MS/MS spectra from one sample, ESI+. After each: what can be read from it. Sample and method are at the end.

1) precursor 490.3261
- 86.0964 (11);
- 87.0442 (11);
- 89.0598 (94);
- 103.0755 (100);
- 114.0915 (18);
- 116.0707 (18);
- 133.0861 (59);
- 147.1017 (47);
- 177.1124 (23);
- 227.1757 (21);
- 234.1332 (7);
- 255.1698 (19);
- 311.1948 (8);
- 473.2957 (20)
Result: [M+NH4]+ of C21H44O11, probably COCCOCCOCCOCCOCCOCCOCCOCCOCCOCCO. Class: Organooxygen compounds. RT = 2.5 min.
Candidates for C21H44O11 [M+NH4]+, with the chance of each: 0.73 COCCOCCOCCOCCOCCOCCOCCOCCOCCOCCO; 0.27 none of these
Assigned peaks: 87.0442 C4H7O2+; 89.0598 C4H9O2+; 103.0755 C5H11O2+; 133.0861 C6H13O3+; 147.1017 C7H15O3+; 177.1124 C8H17O4+; 234.1332 C10H20NO5+; 473.2957 C21H45O11+

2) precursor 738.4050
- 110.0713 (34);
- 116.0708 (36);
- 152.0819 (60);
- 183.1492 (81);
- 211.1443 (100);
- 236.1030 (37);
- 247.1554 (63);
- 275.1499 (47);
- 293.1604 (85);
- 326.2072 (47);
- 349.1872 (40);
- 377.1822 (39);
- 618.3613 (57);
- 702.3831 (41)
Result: Ion C34H56N7O11+, likely [M+H]+ of C34H55N7O11; structure open. RT = 2.6 min.
Candidates for C34H55N7O11 [M+H]+, with the chance of each: 0.13 CC(C)CC(NC(=O)C1CCCN1C(=O)C(CC(C)C)NC(=O)C(Cc1cnc[nH]1)NCC(=O)C(O)C(O)C(O)CO)C(=O)N1CCCC1C(=O)O (in silico); 0.87 none of these
Assigned peaks: 110.0713 C5H8N3+; 116.0708 C5H10NO2+; 152.0819 C7H10N3O+; 183.1492 C10H19N2O+; 211.1443 C11H19N2O2+; 236.1030 C11H14N3O3+; 702.3831 C34H52N7O9+

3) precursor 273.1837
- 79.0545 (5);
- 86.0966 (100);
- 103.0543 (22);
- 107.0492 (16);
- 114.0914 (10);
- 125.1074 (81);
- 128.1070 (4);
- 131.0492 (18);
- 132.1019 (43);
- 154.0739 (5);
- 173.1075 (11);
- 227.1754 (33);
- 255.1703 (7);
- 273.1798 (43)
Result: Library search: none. No formula scored well. Low-mass fragments fit 125.1074 C7H13N2+, 103.0543 C8H7+, 86.0966 C5H12N+, 79.0545 C6H7+. Commonly read as 86.0966 (leucine or isoleucine immonium), though other structures fit. RT = 2.6 min

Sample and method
Sample origin: Amycolatopsis
Instrument: Q-Exactive
Preparation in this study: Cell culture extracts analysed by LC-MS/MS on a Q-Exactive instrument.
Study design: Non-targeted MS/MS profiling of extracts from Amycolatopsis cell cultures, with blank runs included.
Material: cell culture extract
Method: Q-Exactive LC-MS/MS
Data set: Amycolatopsis Extracts
